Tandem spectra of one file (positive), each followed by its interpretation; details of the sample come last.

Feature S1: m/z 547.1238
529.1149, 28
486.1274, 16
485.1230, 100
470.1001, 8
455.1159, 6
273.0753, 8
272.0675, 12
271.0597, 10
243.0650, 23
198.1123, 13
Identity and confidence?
Likely formula C29H22O11 ([M+H]+, ion C29H23O11+). Estimated probability 0.80. Retention time: 306 s.
Peaks: 243.0650: C14H11O4+ | 271.0597: C15H11O5+ | 272.0675: C15H12O5+• | 273.0753: C15H13O5+ | 485.1230: C28H21O8+

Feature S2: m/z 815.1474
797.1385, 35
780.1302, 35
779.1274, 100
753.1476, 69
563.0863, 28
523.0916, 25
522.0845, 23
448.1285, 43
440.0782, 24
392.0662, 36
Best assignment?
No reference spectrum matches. No confident formula. Mass differences fit H2O to 797.1385, 2 H2O to 779.1274. Retention time: 308 s.

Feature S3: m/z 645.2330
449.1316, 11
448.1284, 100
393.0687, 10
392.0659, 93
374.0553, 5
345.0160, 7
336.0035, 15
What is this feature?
Tentative composition C33H39O13+. What was isolated is the M+2 isotope of that ion. Retention time: 309 s.

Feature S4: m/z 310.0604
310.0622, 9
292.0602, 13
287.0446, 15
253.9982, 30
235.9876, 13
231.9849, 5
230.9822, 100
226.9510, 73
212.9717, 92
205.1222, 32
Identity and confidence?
Reads as inorganic or metal-containing ion. Estimated probability 0.80. Retention time: 309 s.

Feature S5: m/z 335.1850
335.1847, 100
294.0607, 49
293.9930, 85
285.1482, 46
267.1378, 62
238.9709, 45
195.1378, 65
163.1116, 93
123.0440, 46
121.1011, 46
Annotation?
Likely formula C19H26O5 ([M+H]+, ion C19H27O5+). Estimated probability 0.89. Retention time: 311 s.
Ranked candidates for C19H26O5 [M+H]+: Methyl nortricycloalternarate, COC(=O)CCC(C)C1=CCC2(C)OC3=C(CC12)C(=O)CCC3O: 17% | COC(=O)CCC(C)C1=CCC2(C)OC3=C(CC12)C(=O)C(O)CC3 (in silico): 3% | none of these: 80%
Peaks: 121.1011: C9H13+ | 123.0440: C7H7O2+ | 163.1116: C11H15O+ | 195.1378: C12H19O2+ | 267.1378: C18H19O2+ | 285.1482: C18H21O3+ | 335.1847: C19H27O5+ (precursor)

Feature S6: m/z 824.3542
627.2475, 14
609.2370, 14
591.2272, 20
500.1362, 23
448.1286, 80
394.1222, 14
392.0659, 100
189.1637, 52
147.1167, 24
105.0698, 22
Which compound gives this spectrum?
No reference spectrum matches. No confident formula. Low-mass fragments fit 147.1167 C11H15+, 105.0698 C8H9+. Retention time: 312 s.

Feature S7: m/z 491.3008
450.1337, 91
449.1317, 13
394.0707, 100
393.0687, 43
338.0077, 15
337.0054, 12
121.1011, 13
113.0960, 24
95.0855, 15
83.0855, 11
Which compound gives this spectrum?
Tentative composition C28H43O7+. A better scan would help confirm this. Much of the strong signal is not assigned to this ion. Retention time: 314 s.

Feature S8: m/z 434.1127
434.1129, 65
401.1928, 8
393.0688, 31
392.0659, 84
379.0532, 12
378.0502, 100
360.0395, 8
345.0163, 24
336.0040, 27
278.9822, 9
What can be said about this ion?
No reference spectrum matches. No confident formula. Mass differences fit C3H6 to 392.0659, C4H8 to 378.0502. Retention time: 314 s.

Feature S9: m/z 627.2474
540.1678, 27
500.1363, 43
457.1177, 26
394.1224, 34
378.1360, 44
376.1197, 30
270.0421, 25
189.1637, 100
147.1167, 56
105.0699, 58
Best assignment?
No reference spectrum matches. Tentative formulas, best first: C39H35N2O6+, score 0.17. Low-mass fragments fit 147.1167 C11H15+, 105.0699 C8H9+. Retention time: 314 s.

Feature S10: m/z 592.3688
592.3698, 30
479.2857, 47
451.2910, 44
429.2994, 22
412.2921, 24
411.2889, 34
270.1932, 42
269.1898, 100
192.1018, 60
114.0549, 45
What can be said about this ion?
[M+H]+ of C30H49N5O7; probably Destruxin A4, C=CCC1OC(=O)CCNC(=O)C(C)N(C)C(=O)C(C(C)CC)N(C)C(=O)C(C(C)CC)NC(=O)C2CCCN2C1=O or a near isomer. Class: Peptidomimetics. Estimated probability 0.82. Retention time: 316 s.
Peaks: 114.0549: C5H8NO2+ | 192.1018: C11H14NO2+ | 269.1898: C19H25O+ | 411.2889: C27H39O3+ | 412.2921: C20H38N5O4+ | 429.2994: C27H41O4+ | 451.2910: C23H39N4O5+ | 479.2857: C24H39N4O6+ | 592.3698: C30H50N5O7+ (precursor)

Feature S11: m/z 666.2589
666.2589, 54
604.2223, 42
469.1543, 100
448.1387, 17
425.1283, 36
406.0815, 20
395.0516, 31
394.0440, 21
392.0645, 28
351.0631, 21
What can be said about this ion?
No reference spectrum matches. No confident formula. Retention time: 316 s.

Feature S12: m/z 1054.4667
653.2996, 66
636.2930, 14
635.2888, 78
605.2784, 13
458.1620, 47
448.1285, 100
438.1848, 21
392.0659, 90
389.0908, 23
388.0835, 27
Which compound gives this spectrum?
Tentative composition C58H69N3NaO14+. Another ion of the same compound would help confirm this. Estimated probability 0.58. Retention time: 318 s.
Peaks: 448.1285: C27H18N3O4+

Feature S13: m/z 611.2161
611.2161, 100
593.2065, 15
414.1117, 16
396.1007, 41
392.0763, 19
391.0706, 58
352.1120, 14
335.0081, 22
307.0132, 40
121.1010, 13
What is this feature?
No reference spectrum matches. Tentative formulas, best first: C30H35N4O8S+, score 0.32. Mass differences fit H2O to 593.2065. Low-mass fragments fit 121.1010 C9H13+. Retention time: 319 s.

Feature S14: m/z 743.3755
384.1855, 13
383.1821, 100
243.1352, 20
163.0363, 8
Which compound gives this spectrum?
Tentative composition C42H56NaO10+. Class: Naphthopyrans. Estimated probability 0.87. Retention time: 319 s.
Peaks: 163.0363: C7H8NaO3+ | 243.1352: C14H20NaO2+ | 383.1821: C21H28NaO5+

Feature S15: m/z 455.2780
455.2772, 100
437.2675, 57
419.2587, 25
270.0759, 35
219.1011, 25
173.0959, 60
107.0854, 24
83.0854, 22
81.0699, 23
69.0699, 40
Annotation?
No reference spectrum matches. No confident formula. Mass differences fit H2O to 437.2675. Low-mass fragments fit 107.0854 C8H11+, 83.0854 C6H11+, 81.0699 C6H9+, 69.0699 C5H9+. Retention time: 320 s.

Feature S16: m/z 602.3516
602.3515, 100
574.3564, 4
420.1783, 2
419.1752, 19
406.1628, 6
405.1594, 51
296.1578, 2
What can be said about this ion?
The ion is C29H49N5NaO7+. Retention time: 321 s.

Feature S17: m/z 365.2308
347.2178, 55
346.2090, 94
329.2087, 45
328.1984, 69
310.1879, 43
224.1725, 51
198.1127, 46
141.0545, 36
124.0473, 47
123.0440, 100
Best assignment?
Likely formula C21H32O5 ([M+H]+, ion C21H33O5+). Retention time: 321 s.

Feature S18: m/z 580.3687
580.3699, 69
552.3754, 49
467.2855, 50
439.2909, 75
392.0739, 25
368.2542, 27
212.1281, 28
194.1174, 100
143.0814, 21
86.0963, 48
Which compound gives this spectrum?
[M+H]+ of C29H49N5O7; probably destruxin B2, CC(C)CC1OC(=O)CCNC(=O)C(C)N(C)C(=O)C(C(C)C)N(C)C(=O)C(C(C)C)NC(=O)C2CCCN2C1=O or a near isomer. Class: Peptidomimetics. Estimated probability 0.77. Retention time: 322 s.
Peaks: 86.0963: C5H12N+ | 143.0814: C6H11N2O2+ | 194.1174: C11H16NO2+ | 212.1281: C11H18NO3+ | 368.2542: C19H34N3O4+ | 439.2909: C22H39N4O5+ | 467.2855: C23H39N4O6+ | 552.3754: C28H50N5O6+ | 580.3699: C29H50N5O7+ (precursor)

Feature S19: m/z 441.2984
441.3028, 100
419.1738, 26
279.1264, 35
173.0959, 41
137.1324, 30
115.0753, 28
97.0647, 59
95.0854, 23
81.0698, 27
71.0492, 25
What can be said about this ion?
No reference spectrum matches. No confident formula. Low-mass fragments fit 137.1324 C10H17+, 115.0753 C6H11O2+, 97.0647 C6H9O+, 95.0854 C7H11+, 81.0698 C6H9+, 71.0492 C4H7O+. Retention time: 322 s.

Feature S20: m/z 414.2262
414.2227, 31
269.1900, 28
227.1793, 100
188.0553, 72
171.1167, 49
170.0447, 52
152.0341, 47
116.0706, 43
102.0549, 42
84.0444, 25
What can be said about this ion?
Likely formula C24H31NO5 ([M+H]+, ion C24H32NO5+). Estimated probability 0.86. Retention time: 322 s.
Peaks: 84.0444: C4H6NO+ | 102.0549: C4H8NO2+ | 116.0706: C5H10NO2+ | 152.0341: C7H6NO3+ | 170.0447: C7H8NO4+ | 171.1167: C13H15+ | 188.0553: C7H10NO5+ | 227.1793: C17H23+ | 269.1900: C19H25O+ | 414.2227: C24H32NO5+ (precursor)

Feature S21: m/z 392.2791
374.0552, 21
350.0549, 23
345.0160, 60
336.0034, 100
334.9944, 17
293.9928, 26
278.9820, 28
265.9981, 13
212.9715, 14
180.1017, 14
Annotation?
Tentative composition C23H38NO4+. A better scan would help confirm this. Retention time: 323 s.

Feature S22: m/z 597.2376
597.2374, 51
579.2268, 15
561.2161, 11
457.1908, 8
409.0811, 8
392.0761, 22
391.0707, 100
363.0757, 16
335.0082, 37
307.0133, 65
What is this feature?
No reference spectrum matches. No confident formula. Mass differences fit H2O to 579.2268, 2 H2O to 561.2161. Retention time: 324 s.

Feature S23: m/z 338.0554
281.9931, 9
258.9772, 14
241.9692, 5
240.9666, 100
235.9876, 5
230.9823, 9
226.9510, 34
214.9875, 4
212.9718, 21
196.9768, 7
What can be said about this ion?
Reads as inorganic or metal-containing ion. Estimated probability 0.80. Retention time: 324 s.

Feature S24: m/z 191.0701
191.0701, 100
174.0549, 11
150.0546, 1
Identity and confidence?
The ion is C11H11O3+. A better scan would help confirm this. Retention time: 324 s.

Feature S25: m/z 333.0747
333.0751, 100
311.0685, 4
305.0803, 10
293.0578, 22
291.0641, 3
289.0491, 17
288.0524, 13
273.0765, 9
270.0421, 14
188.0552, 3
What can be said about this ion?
The ion is C20H13O5+. A better scan would help confirm this. Retention time: 326 s.

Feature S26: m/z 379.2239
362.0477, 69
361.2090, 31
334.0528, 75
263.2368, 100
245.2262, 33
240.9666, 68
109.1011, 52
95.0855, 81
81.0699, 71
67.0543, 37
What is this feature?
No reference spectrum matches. No confident formula. Low-mass fragments fit 109.1011 C8H13+, 95.0855 C7H11+, 81.0699 C6H9+, 67.0543 C5H7+. Retention time: 326 s.

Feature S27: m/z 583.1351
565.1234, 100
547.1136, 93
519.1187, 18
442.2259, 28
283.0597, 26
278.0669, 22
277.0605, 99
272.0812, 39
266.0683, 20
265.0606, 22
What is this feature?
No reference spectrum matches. No confident formula. Mass differences fit 2 H2O to 547.1136, CH2O2 + H2O to 519.1187. Retention time: 327 s.

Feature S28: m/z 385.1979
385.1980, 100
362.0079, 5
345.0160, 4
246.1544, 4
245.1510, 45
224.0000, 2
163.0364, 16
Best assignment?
Likely formula C21H30O5 ([M+Na]+, ion C21H30NaO5+). Estimated probability 0.72. Retention time: 327 s.
Ranked candidates for C21H30O5 [M+Na]+: Talarolutin A, CC1CC(=O)C2=C(O1)OC1(C)CCC3C(C)(C)C(O)CC(=O)C3(C)C1C2: 6% | CC1CC(=O)C2=C(O1)OC1(C)CCC3(O)C(C)(C)CCC(=O)C3(C)C1C2: 4% | none of these: 90%
Peaks: 163.0364: C7H8NaO3+ | 245.1510: C14H22NaO2+ | 385.1980: C21H30NaO5+ (precursor)

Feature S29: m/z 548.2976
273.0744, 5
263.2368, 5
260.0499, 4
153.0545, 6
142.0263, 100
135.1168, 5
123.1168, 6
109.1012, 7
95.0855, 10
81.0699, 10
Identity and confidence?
Tentatively AKML D, CC1CCCC=CCCCCCCCCC(O)C(O)C2OC2C(OP(=O)(O)OCCN)CC=CC(=O)O1 (C26H46NO9P, [M+H]+). Estimated probability 0.65. Retention time: 328 s.
Ranked candidates for C26H46NO9P [M+H]+: AKML D, CC1CCCC=CCCCCCCCCC(O)C(O)C2OC2C(OP(=O)(O)OCCN)CC=CC(=O)O1: 65% | none of these: 35%
Peaks: 81.0699: C6H9+ | 95.0855: C7H11+ | 109.1012: C8H13+ | 123.1168: C9H15+ | 135.1168: C10H15+ | 142.0263: C2H9NO4P+ | 153.0545: C8H9O3+ | 263.2368: C18H31O+

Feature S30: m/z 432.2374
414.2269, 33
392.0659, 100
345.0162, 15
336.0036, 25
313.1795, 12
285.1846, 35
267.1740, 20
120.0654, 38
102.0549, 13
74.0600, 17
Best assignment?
Likely formula C24H33NO6 ([M+H]+, ion C24H34NO6+). Estimated probability 0.80. Retention time: 329 s.
Peaks: 74.0600: C3H8NO+ | 102.0549: C4H8NO2+ | 120.0654: C4H10NO3+ | 267.1740: C19H23O+ | 285.1846: C19H25O2+ | 313.1795: C20H25O3+ | 414.2269: C24H32NO5+

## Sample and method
Organism or sample type: Alternaria
MS platform: Q Exactive
Material: fungal culture extract
Method: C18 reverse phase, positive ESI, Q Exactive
Extract: ethyl acetate
Time: 3 weeks
Study: Chemical and Genetic Fungal Diversity
